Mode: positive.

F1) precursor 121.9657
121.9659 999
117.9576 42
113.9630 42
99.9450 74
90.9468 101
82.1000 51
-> Reads as inorganic or metal-containing ion. Eluted at 5.8 min.

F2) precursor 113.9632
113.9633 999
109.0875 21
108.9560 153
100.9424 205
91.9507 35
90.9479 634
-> Probably not a sample metabolite as such: iron adduct ion, FeC2H4NO+. A better scan would help confirm this. Eluted at 5.8 min.

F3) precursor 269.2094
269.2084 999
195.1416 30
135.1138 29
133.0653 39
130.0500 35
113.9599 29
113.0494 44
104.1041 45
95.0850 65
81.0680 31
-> Best ion formula, uncertain: C14H30NaO3+. A better scan would help confirm this. Eluted at 5.9 min.

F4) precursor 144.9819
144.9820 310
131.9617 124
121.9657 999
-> Reads as inorganic or metal-containing ion. Eluted at 6.7 min.

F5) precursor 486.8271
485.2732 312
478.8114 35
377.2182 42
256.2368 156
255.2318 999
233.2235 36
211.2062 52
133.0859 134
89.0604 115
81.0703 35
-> By mass alone: 133.0859 C6H13O3+, 89.0604 C4H9O2+. No confident formula. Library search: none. Eluted at 6.8 min.

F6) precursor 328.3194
328.3221 999 C20H42NO2+ (precursor)
310.3090 42 C20H40NO+
155.1122 23
151.1540 22
123.1144 30
111.1183 19
107.0887 19
105.0354 20
104.1070 365 C5H14NO+
86.0969 63 C5H12N+
-> Best ion formula, uncertain: C20H42NO2+. Eluted at 7.0 min.

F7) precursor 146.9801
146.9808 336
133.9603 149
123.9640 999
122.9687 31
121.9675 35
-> Reads as inorganic or metal-containing ion. Eluted at 7.1 min.

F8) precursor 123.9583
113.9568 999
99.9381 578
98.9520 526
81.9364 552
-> Reads as inorganic or metal-containing ion. Eluted at 7.1 min.

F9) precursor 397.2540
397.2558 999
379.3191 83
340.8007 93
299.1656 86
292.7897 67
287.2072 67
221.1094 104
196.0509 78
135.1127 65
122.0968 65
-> Best ion formula, uncertain: C20H38NaO6+. Another ion of the same compound would help confirm this. Eluted at 7.2 min.

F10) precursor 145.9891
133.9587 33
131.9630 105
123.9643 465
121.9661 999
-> Reads as inorganic or metal-containing ion. Eluted at 7.2 min.

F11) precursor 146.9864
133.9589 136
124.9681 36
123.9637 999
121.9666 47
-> Reads as inorganic or metal-containing ion. Eluted at 7.2 min.

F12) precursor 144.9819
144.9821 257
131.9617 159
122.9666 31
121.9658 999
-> Reads as inorganic or metal-containing ion. Eluted at 7.3 min.

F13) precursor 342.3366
342.3368 999 C21H44NO2+ (precursor)
325.3185 35
324.3272 20
239.2391 25
105.1063 29
104.1065 517 C5H14NO+
95.0858 36 C7H11+
86.0973 69
85.1019 19
-> Best ion formula, uncertain: C21H44NO2+. A better scan would help confirm this. Eluted at 7.4 min.
Chance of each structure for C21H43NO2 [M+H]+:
  N-[(2R)-1-hydroxy-3-methylbutan-2-yl]hexadecanamide, CCCCCCCCCCCCCCCC(=O)NC(CO)C(C)C: 10%
  N-(1-hydroxypentyl)hexadecanamide, CCCCCCCCCCCCCCCC(=O)NC(O)CCCC: 5%
  none of these: 85%

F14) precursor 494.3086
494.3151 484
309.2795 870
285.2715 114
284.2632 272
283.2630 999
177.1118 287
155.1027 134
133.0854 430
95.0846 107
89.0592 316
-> By mass alone: 95.0846 C7H11+, 89.0592 C4H9O2+. Possible markers: 89.0592 (polyethylene glycol unit). No confident formula. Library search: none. Eluted at 7.5 min.

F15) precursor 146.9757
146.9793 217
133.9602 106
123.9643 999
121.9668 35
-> Reads as inorganic or metal-containing ion. Eluted at 7.5 min.

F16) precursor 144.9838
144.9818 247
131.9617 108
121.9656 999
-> Best ion formula, uncertain: C5H2N2NaS+. This spectrum alone may not be enough to confirm it. Much of the strong signal is not assigned to this ion. Eluted at 7.6 min.

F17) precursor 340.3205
340.3215 999 C21H42NO2+ (precursor)
338.3454 52
239.2372 123 C16H31O+
142.1265 46
139.1483 52 C10H19+
111.1143 55
103.0946 55
102.0915 772 C5H12NO+
84.0909 50
83.0851 59 C6H11+
-> Likely formula C21H41NO2 ([M+H]+, ion C21H42NO2+). Eluted at 7.8 min.

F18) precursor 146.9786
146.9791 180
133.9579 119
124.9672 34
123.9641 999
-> Reads as inorganic or metal-containing ion. Eluted at 7.9 min.

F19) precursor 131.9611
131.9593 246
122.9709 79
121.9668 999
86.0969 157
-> Reads as inorganic or metal-containing ion. Eluted at 8.1 min.

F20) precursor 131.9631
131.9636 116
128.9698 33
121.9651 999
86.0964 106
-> Reads as inorganic or metal-containing ion. A better scan would help confirm this. Eluted at 8.3 min.

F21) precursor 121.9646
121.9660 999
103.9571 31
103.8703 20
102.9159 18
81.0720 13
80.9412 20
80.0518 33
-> Reads as inorganic or metal-containing ion. Eluted at 8.4 min.

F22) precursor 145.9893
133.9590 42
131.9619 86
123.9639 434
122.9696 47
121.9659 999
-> Reads as inorganic or metal-containing ion. Eluted at 8.5 min.

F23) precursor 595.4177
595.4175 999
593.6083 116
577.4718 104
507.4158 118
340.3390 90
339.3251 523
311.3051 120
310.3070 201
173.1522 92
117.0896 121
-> No confident formula. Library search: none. Eluted at 8.6 min.

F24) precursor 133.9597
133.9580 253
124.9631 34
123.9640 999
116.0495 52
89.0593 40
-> Reads as inorganic or metal-containing ion. A better scan would help confirm this. Eluted at 8.9 min.

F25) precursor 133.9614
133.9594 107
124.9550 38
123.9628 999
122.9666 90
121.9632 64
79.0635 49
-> Reads as inorganic or metal-containing ion. Eluted at 9.0 min.

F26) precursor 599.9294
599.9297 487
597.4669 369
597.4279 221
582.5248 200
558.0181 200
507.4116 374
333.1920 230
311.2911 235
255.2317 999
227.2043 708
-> No confident formula. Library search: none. Eluted at 9.1 min.

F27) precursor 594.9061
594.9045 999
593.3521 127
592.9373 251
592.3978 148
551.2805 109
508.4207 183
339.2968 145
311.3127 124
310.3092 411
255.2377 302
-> No confident formula. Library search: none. Eluted at 9.6 min.

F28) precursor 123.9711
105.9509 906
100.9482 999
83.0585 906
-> Reads as inorganic or metal-containing ion. A better scan would help confirm this. Eluted at 10.2 min.

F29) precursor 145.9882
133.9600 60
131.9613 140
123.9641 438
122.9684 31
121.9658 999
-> Reads as inorganic or metal-containing ion. Eluted at 10.3 min.

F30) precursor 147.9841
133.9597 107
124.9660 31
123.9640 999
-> Reads as inorganic or metal-containing ion. Eluted at 10.4 min.

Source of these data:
Organism or sample type: Homo sapiens
Instrument: maXis impact HD
Sample: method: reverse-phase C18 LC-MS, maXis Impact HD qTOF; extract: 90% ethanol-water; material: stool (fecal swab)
Study: American Gut Phase 1 - Metabolomics
